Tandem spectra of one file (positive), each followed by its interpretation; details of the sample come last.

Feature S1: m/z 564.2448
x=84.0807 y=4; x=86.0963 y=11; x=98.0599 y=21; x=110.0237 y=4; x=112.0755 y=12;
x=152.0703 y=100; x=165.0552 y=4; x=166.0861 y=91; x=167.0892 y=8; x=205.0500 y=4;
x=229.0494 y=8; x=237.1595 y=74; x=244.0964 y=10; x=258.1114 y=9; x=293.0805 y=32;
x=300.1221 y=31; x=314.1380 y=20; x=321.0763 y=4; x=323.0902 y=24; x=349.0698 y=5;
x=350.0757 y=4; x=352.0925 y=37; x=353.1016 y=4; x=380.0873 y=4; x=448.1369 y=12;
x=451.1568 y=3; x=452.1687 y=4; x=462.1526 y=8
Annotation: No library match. No formula scored well. Low-mass fragments fit 166.0861 C9H12NO2+, 152.0703 C8H10NO2+, 112.0755 C6H10NO+, 98.0599 C5H8NO+, 86.0963 C5H12N+. RT 9.8 min.

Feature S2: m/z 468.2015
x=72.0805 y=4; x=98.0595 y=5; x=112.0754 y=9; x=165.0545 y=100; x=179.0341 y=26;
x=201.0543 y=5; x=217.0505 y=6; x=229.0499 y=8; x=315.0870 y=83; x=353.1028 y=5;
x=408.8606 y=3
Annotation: Best ion formula, uncertain: C26H30NO7+. This ion alone may not settle the call. Estimated probability 0.69. RT 9.8 min.
Assigned peaks: 229.0499 = C13H9O4+ | 201.0543 = C12H9O3+ | 179.0341 = C9H7O4+ | 165.0545 = C9H9O3+ | 112.0754 = C6H10NO+ | 98.0595 = C5H8NO+

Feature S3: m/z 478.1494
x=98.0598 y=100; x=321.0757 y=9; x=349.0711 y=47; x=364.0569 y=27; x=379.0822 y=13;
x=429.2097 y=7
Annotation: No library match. Formula candidates: C26H24NO8+ (92% of fragment height). Assuming C26H24NO8+: assigned ions: 349.0711 C20H13O6+, 321.0757 C19H13O5+, 98.0598 C5H8NO+. RT 9.9 min.

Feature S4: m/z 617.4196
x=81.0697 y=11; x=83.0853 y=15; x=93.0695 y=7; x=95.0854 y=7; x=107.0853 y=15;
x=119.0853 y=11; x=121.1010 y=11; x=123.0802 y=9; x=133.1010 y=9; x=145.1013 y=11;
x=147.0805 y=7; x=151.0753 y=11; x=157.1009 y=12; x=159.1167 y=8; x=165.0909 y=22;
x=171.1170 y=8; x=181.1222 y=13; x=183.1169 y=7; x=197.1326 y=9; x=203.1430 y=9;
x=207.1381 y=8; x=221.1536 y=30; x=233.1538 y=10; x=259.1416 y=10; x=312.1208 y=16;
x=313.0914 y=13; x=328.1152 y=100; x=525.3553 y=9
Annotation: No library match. No formula scored well. Low-mass fragments fit 171.1170 C13H15+, 165.0909 C10H13O2+, 159.1167 C12H15+, 157.1009 C12H13+, 151.0753 C9H11O2+, 145.1013 C11H13+, 133.1010 C10H13+, 123.0802 C8H11O+, 121.1010 C9H13+, 119.0853 C9H11+, 107.0853 C8H11+, 95.0854 C7H11+, 93.0695 C7H9+, 83.0853 C6H11+, 81.0697 C6H9+. RT 10.0 min.

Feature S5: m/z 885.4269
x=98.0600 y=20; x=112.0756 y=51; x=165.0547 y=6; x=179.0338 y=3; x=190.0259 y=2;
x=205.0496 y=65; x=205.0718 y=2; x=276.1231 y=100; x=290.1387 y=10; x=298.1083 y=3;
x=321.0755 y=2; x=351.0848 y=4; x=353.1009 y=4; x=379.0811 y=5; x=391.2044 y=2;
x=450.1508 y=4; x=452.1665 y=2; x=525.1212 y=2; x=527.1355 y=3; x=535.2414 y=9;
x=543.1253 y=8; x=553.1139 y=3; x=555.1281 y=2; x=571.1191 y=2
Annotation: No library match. No formula scored well. Low-mass fragments fit 112.0756 C6H10NO+, 98.0600 C5H8NO+. RT 10.0 min.

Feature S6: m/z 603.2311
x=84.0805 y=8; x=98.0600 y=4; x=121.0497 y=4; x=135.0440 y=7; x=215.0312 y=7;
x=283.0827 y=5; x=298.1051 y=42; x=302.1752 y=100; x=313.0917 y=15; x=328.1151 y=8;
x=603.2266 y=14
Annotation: Likely formula C31H36N2O9 ([M+Na]+, ion C31H36N2NaO9+). This ion alone may not settle the call. Estimated probability 0.79. RT 10.0 min.
Assigned peaks: 603.2266 = C31H36N2NaO9+ (precursor) | 328.1151 = C16H19NNaO5+ | 313.0917 = C14H17O8+ | 302.1752 = C18H24NO3+ | 298.1051 = C15H17NNaO4+ | 283.0827 = C17H12N2NaO+ | 215.0312 = C10H8NaO4+ | 135.0440 = C8H7O2+ | 84.0805 = C5H10N+

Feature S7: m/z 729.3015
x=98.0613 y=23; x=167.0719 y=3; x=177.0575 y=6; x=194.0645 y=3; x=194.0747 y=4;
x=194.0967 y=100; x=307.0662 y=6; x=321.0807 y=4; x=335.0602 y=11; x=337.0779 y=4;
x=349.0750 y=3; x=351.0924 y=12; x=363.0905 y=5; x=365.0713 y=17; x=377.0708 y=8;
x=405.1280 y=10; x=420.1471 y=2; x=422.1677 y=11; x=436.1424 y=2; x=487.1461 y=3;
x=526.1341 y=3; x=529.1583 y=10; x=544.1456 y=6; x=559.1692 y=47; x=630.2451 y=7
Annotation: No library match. Formula candidates: C40H45N2O11+ (90% of fragment height). RT 10.0 min.

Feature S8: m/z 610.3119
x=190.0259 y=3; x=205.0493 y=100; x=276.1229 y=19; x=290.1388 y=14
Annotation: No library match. Formula candidates: C33H44N3O8+ (100% of fragment height). RT 10.0 min.

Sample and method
Source: Piper
Mass spectrometer: Orbitrap ID-X
Study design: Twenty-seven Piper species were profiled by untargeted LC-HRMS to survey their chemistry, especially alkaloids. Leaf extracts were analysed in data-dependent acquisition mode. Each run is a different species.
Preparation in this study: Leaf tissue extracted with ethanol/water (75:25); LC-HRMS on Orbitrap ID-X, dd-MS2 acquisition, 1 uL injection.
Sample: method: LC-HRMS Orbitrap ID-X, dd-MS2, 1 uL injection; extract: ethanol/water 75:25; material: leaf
Title: Piper Plants LC-HRMS Screening
Tags: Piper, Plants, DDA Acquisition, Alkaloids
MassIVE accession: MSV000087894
